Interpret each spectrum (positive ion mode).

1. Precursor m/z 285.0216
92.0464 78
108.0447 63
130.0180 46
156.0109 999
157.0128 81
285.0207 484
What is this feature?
[M+H]+ of C10H9ClN4O2S, probably Sulfachloropyridazine, Nc1ccc(S(=O)(=O)Nc2ccc(Cl)nn2)cc1. Class: Benzene and substituted derivatives. Estimated probability 0.87. Observed at 2.5 min.
Fragment ions: 285.0207 C10H10ClN4O2S+ (precursor); 156.0109 C6H6NO2S+ (*S(=O)(=O)c1ccc(N)cc1); 108.0447 C6H6NO+
Possible structures for C10H9ClN4O2S [M+H]+ (probability): Sulfachloropyridazine, Nc1ccc(S(=O)(=O)Nc2ccc(Cl)nn2)cc1 87%; Sulfaclozine, Nc1ccc(S(=O)(=O)Nc2cncc(Cl)n2)cc1 4%; something else 9%

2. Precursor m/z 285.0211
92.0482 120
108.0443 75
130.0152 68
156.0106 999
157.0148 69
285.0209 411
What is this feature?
[M+H]+ of C10H9ClN4O2S, probably Sulfachloropyridazine, Nc1ccc(S(=O)(=O)Nc2ccc(Cl)nn2)cc1. Class: Benzene and substituted derivatives. Estimated probability 0.88. Observed at 2.6 min.
Fragment ions: 285.0209 C10H10ClN4O2S+ (precursor); 156.0106 C6H6NO2S+ (*S(=O)(=O)c1ccc(N)cc1); 108.0443 C6H6NO+
Possible structures for C10H9ClN4O2S [M+H]+ (probability): Sulfachloropyridazine, Nc1ccc(S(=O)(=O)Nc2ccc(Cl)nn2)cc1 88%; Sulfaclozine, Nc1ccc(S(=O)(=O)Nc2cncc(Cl)n2)cc1 4%; something else 8%

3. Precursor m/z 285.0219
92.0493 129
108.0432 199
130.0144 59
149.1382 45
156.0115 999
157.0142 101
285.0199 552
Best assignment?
[M+H]+ of C10H9ClN4O2S; best candidate, uncertain: Sulfachloropyridazine, Nc1ccc(S(=O)(=O)Nc2ccc(Cl)nn2)cc1. Class: Benzene and substituted derivatives. A better scan would help confirm this. Estimated probability 0.54. Observed at 2.6 min.
Fragment ions: 285.0199 C10H10ClN4O2S+ (precursor); 156.0115 C6H6NO2S+; 92.0493 C6H6N+
Possible structures for C10H9ClN4O2S [M+H]+ (probability): Sulfachloropyridazine, Nc1ccc(S(=O)(=O)Nc2ccc(Cl)nn2)cc1 54%; Sulfaclozine, Nc1ccc(S(=O)(=O)Nc2cncc(Cl)n2)cc1 32%; something else 14%

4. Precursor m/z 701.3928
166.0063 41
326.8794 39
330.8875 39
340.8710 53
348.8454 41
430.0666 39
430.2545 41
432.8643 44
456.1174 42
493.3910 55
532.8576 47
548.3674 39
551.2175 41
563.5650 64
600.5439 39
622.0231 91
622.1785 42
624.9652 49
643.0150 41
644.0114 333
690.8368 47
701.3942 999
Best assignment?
Ion formula probably C30H62NaO16+. This ion alone may not settle the call. Observed at 3.0 min.

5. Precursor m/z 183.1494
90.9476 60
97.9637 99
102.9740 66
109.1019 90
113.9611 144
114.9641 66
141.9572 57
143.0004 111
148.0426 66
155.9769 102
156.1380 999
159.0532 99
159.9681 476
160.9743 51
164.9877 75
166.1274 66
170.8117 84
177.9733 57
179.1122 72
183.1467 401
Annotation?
Ion formula probably C10H19N2O+. Estimated probability 0.56. Observed at 3.0 min.
Fragment ions: 156.1380 C9H18NO+ (HCN lost); 109.1019 C8H13+ (C2H6N2O lost)

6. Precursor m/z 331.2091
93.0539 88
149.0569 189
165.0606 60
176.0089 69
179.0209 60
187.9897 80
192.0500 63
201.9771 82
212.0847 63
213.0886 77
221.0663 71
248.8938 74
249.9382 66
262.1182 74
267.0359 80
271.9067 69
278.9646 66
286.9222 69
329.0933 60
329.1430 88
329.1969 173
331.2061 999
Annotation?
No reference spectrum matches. No formula scored well. Low-mass fragments fit 93.0539 C3H9O3+. Observed at 3.2 min.

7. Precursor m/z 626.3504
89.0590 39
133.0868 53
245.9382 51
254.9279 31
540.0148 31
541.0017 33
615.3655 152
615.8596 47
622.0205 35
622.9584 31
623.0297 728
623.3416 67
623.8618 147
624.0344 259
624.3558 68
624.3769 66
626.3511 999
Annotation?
Ion formula probably C30H53NNaO11+. This ion alone may not settle the call. Much of the strong signal is not assigned to this ion. Observed at 3.5 min.

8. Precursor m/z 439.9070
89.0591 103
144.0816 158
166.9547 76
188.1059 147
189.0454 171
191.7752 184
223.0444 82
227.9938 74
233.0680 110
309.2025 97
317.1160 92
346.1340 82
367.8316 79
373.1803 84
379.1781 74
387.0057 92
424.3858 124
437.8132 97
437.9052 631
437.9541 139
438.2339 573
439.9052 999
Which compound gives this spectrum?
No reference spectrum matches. No formula scored well. Low-mass fragments fit 144.0816 C10H10N+, 89.0591 C4H9O2+. Observed at 3.5 min.

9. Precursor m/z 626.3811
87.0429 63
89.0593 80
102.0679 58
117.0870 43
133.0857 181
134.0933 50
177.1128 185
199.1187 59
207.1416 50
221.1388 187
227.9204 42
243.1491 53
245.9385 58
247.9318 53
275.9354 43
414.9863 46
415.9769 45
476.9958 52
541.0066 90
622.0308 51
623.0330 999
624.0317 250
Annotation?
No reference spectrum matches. No formula scored well. Low-mass fragments fit 89.0593 C4H9O2+, 87.0429 C4H7O2+. Observed at 3.5 min.

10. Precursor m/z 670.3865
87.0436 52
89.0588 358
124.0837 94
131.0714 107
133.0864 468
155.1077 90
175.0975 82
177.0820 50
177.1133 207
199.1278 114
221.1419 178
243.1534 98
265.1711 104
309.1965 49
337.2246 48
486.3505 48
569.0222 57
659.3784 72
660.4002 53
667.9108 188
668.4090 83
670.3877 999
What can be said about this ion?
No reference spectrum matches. No formula scored well. Low-mass fragments fit 155.1077 C9H15O2+, 89.0588 C4H9O2+, 87.0436 C4H7O2+. Observed at 3.6 min.

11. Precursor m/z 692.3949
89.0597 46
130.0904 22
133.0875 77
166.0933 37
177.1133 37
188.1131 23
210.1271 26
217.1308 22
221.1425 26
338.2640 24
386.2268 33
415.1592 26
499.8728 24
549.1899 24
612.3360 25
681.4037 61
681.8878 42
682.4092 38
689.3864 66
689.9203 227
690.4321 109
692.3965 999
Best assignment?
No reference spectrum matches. No formula scored well. Low-mass fragments fit 89.0597 C4H9O2+. Observed at 3.6 min.

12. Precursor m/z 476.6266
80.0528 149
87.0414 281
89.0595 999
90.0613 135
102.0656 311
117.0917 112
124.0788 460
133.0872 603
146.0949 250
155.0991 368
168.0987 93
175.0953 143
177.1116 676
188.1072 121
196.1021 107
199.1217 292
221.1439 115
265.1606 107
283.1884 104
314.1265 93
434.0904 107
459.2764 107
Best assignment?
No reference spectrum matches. No formula scored well. Low-mass fragments fit 89.0595 C4H9O2+. Observed at 3.7 min.

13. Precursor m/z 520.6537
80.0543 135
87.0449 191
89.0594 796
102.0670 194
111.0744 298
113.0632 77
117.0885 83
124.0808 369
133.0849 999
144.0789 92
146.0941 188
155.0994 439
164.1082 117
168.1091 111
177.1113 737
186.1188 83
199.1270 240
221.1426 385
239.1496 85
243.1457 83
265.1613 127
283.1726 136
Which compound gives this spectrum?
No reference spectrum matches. No formula scored well. Low-mass fragments fit 164.1082 C10H14NO+, 89.0594 C4H9O2+, 87.0449 C4H7O2+. Observed at 3.7 min.

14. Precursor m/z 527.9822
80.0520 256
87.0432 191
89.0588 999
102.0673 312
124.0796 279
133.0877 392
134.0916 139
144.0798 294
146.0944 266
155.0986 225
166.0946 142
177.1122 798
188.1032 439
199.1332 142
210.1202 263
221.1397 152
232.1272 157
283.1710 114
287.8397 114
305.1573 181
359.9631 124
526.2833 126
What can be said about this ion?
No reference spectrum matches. No formula scored well. Low-mass fragments fit 89.0588 C4H9O2+, 87.0432 C4H7O2+. Observed at 3.7 min.

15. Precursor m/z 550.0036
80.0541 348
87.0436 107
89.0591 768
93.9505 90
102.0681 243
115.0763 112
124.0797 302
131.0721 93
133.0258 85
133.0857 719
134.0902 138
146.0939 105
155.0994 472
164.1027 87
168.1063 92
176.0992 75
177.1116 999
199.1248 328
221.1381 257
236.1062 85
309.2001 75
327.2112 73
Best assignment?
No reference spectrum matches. No formula scored well. Low-mass fragments fit 115.0763 C6H11O2+, 89.0591 C4H9O2+, 87.0436 C4H7O2+. Observed at 3.8 min.

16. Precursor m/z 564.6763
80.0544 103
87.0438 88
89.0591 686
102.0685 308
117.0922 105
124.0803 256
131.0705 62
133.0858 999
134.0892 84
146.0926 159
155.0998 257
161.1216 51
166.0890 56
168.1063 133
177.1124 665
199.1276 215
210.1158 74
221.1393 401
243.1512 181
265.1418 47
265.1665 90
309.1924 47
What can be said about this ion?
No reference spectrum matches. No formula scored well. Low-mass fragments fit 117.0922 C6H13O2+, 89.0591 C4H9O2+, 87.0438 C4H7O2+. Observed at 3.8 min.

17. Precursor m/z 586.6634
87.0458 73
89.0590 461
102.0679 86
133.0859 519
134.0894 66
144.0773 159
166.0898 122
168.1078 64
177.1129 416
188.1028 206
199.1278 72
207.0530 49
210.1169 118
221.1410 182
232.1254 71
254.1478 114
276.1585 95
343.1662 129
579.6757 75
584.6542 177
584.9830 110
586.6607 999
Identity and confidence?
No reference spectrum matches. No formula scored well. Low-mass fragments fit 89.0590 C4H9O2+. Observed at 3.8 min.

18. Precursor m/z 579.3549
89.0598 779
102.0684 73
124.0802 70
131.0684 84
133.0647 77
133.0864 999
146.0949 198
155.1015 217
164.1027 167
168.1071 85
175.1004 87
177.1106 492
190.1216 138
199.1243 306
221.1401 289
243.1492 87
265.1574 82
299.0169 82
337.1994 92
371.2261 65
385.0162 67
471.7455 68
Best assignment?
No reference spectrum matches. No formula scored well. Low-mass fragments fit 89.0598 C4H9O2+. Observed at 3.8 min.

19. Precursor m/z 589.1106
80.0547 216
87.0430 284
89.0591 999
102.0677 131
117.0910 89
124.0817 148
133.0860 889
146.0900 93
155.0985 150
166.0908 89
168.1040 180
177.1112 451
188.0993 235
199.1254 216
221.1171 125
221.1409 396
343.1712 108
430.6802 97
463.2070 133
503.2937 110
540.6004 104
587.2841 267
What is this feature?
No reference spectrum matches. No formula scored well. Low-mass fragments fit 89.0591 C4H9O2+, 87.0430 C4H7O2+. Observed at 4.0 min.

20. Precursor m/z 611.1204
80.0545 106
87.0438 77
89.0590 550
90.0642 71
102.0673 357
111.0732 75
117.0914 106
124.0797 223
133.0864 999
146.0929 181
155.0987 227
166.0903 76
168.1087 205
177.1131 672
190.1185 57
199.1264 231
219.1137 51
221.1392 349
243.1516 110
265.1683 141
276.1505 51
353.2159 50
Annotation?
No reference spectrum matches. No formula scored well. Low-mass fragments fit 89.0590 C4H9O2+, 87.0438 C4H7O2+. Observed at 4.1 min.

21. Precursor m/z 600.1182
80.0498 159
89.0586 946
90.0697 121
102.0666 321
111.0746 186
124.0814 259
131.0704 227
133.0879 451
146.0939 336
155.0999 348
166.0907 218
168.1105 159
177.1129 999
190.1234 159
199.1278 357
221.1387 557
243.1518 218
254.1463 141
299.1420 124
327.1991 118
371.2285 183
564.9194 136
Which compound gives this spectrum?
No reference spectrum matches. No formula scored well. Low-mass fragments fit 89.0586 C4H9O2+, 80.0498 C5H6N+. Observed at 4.1 min.

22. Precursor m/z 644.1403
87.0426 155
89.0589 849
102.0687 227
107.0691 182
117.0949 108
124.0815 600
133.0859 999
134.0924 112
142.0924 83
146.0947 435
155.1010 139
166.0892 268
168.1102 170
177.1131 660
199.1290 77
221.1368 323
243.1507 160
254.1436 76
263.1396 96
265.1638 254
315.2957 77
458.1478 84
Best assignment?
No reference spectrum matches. No formula scored well. Low-mass fragments fit 107.0691 C4H11O3+, 89.0589 C4H9O2+. Observed at 4.1 min.

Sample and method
Organism or sample type: Homo sapiens
Mass spectrometer: impact
Preparation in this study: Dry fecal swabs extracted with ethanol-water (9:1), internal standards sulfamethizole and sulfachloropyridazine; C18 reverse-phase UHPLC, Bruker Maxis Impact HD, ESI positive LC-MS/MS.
This injection: material: feces; clinical group: healthy; method: C18 reverse phase, ESI positive, Maxis Impact HD; time: day 2; extract: ethanol-water (9:1)
Study: Malawi Legume Study
